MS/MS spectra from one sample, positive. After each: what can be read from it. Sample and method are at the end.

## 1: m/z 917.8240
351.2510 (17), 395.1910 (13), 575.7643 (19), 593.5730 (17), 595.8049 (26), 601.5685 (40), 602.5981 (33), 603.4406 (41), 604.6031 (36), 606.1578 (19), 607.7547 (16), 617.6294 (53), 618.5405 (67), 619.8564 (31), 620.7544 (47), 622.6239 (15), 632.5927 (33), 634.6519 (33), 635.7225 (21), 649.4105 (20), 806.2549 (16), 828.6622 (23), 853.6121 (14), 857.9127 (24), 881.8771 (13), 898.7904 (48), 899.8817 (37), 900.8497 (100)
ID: Tentative composition C57H109N2O6+. This scan alone may not settle the call. Eluted at 28.1 min.

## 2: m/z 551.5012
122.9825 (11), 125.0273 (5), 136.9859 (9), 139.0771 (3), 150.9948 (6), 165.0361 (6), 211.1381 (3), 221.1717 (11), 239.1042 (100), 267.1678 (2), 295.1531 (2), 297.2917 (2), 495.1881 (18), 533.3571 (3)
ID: Ion formula C35H67O4+; adduct and structure open. This scan alone may not settle the call. Some main peaks are unassigned, so the spectrum may be mixed. Eluted at 28.2 min.

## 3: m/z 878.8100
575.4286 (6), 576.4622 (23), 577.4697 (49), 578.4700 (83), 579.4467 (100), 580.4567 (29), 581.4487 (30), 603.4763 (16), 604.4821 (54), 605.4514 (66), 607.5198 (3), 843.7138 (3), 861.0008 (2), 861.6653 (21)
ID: Tentative composition C55H108NO6+. This scan alone may not settle the call. Some main peaks are unassigned, so the spectrum may be mixed. Eluted at 28.2 min.

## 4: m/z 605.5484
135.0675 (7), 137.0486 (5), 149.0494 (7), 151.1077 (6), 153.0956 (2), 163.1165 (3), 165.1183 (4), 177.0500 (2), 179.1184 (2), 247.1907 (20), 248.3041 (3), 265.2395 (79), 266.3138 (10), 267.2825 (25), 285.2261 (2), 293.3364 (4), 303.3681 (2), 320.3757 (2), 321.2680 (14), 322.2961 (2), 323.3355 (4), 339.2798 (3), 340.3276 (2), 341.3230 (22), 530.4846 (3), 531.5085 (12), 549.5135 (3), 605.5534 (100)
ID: Ion formula C39H73O4+; adduct and structure open. This scan alone may not settle the call. Eluted at 28.6 min.

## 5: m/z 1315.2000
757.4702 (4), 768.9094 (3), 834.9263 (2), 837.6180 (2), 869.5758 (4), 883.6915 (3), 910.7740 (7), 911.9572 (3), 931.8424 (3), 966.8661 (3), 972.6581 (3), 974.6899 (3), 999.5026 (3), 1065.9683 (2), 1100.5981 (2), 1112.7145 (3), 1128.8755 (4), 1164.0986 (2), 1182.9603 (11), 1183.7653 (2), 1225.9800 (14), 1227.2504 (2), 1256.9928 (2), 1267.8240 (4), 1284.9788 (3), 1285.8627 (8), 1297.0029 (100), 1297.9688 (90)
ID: Tentative composition C90H156NO4+. Another ion of the same compound would help confirm this. Some main peaks are unassigned, so the spectrum may be mixed. Eluted at 28.5 min.

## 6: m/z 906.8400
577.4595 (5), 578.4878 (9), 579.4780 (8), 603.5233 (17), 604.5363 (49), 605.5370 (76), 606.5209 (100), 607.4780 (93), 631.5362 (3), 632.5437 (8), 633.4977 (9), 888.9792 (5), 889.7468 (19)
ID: Tentative composition C57H110NO6+. Likely class: Glycerolipids. What was isolated is the M+2 isotope of that ion. Confidence 0.88. Eluted at 28.5 min.

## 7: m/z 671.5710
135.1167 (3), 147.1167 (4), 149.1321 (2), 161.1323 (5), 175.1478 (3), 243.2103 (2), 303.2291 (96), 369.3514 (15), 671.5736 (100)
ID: A weak lead: CE 18:2, C45H76O2, [M+Na]+. Confidence 0.58. Eluted at 28.4 min.
Peaks:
m/z 147.1167 C11H15+
m/z 161.1323 C12H17+
m/z 303.2291 C18H32NaO2+
m/z 369.3514 C27H45+
m/z 671.5736 C45H76NaO2+ precursor

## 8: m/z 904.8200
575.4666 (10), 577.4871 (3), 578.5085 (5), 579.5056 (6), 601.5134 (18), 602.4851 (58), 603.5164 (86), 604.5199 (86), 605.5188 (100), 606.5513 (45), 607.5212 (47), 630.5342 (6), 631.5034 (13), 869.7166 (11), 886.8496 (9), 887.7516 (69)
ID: Ion formula C57H108NO6+; adduct and structure open. What was isolated is the M+2 isotope of that ion. Eluted at 28.2 min.

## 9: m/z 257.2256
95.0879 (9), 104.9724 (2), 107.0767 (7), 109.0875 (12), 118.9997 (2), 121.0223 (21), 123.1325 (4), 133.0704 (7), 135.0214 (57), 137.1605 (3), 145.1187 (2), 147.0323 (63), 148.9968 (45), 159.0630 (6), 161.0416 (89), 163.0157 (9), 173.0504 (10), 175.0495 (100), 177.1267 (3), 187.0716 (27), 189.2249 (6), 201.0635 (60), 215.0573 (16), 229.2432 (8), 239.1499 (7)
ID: Ion formula C19H29+; adduct and structure open. This scan alone may not settle the call. Some main peaks are unassigned, so the spectrum may be mixed. Eluted at 28.4 min.

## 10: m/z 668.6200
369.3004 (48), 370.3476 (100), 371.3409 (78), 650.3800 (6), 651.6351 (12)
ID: Tentative composition C41H82NO5+. This scan alone may not settle the call. Eluted at 28.3 min.

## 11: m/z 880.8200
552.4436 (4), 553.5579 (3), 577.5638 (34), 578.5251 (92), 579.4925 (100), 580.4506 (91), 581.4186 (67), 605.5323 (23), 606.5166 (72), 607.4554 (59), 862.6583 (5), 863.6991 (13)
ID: Tentative composition C55H108NO6+. What was isolated is the M+2 isotope of that ion. Eluted at 28.5 min.

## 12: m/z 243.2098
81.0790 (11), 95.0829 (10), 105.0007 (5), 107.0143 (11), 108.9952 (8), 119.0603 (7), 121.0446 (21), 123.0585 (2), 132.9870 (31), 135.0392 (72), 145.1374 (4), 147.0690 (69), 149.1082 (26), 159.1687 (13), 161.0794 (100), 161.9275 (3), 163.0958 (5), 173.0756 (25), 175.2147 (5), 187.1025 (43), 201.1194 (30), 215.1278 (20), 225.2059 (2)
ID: Ion formula C18H27+; adduct and structure open. This scan alone may not settle the call. Some main peaks are unassigned, so the spectrum may be mixed. Eluted at 28.3 min.

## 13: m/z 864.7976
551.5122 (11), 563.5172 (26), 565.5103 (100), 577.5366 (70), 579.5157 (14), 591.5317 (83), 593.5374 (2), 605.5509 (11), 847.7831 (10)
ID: Tentative composition C54H106NO6+. This scan alone may not settle the call. Eluted at 28.4 min.

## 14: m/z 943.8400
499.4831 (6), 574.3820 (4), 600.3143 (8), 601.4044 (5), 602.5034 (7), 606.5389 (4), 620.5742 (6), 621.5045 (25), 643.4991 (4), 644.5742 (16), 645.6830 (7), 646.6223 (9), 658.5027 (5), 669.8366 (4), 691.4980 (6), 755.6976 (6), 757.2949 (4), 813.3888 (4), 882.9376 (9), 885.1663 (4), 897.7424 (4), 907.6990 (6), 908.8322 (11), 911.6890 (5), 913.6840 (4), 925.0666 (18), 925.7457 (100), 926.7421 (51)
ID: Tentative composition C59H111N2O6+. Another ion of the same compound would help confirm this. Some main peaks are unassigned, so the spectrum may be mixed. Eluted at 28.1 min.

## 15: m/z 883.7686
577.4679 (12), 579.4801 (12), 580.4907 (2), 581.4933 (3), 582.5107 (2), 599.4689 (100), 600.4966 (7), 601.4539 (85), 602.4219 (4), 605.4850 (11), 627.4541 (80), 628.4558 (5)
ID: Ion formula C55H104NaO6+; adduct and structure open. This scan alone may not settle the call. Eluted at 28.6 min.

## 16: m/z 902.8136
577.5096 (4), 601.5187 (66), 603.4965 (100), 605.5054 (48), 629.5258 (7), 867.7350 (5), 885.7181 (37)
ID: Likely formula C57H104O6 ([M+NH4]+, ion C57H108NO6+). Likely class: Glycerolipids. This scan alone may not settle the call. Confidence 0.93. Eluted at 28.2 min.
Peaks:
m/z 601.5187 C39H69O4+
m/z 603.4965 C38H67O5+

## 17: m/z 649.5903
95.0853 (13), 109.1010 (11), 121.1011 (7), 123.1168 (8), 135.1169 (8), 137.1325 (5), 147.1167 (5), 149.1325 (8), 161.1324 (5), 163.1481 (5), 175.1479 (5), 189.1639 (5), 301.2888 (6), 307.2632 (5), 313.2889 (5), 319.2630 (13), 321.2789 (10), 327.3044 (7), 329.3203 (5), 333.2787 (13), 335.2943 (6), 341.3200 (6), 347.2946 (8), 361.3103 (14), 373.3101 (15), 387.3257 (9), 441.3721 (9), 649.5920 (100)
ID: A weak lead: CE 18:2, C45H76O2, [M+H]+. Confidence 0.51. Eluted at 28.3 min.
Peaks:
m/z 95.0853 C7H11+
m/z 109.1010 C8H13+
m/z 121.1011 C9H13+
m/z 123.1168 C9H15+
m/z 135.1169 C10H15+
m/z 137.1325 C10H17+
m/z 147.1167 C11H15+
m/z 149.1325 C11H17+
m/z 161.1324 C12H17+
m/z 163.1481 C12H19+
m/z 175.1479 C13H19+
m/z 189.1639 C14H21+
m/z 301.2888 C22H37+
m/z 307.2632 C20H35O2+
m/z 313.2889 C23H37+
m/z 319.2630 C21H35O2+
m/z 321.2789 C21H37O2+
m/z 327.3044 C24H39+
m/z 329.3203 C24H41+
m/z 333.2787 C22H37O2+
m/z 335.2943 C22H39O2+
m/z 341.3200 C25H41+
m/z 347.2946 C23H39O2+
m/z 361.3103 C24H41O2+
m/z 373.3101 C25H41O2+
m/z 387.3257 C26H43O2+
m/z 441.3721 C30H49O2+
m/z 649.5920 C45H77O2+ precursor

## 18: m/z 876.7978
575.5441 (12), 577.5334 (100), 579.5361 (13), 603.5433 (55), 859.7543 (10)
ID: Ion formula C55H106NO6+; adduct and structure open. This scan alone may not settle the call. Some main peaks are unassigned, so the spectrum may be mixed. Eluted at 28.1 min.

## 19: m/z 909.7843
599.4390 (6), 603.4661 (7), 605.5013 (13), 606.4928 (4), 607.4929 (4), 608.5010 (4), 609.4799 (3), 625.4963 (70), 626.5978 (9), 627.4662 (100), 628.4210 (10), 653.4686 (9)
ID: Ion formula C57H106NaO6+; adduct and structure open. This scan alone may not settle the call. Some main peaks are unassigned, so the spectrum may be mixed. Eluted at 28.5 min.

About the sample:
Source: Homo sapiens
Mass spectrometer: LTQ Velos ETD
Material: blood plasma
Clinical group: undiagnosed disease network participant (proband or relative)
Method: LC-MS/MS lipidomics, positive mode
Project: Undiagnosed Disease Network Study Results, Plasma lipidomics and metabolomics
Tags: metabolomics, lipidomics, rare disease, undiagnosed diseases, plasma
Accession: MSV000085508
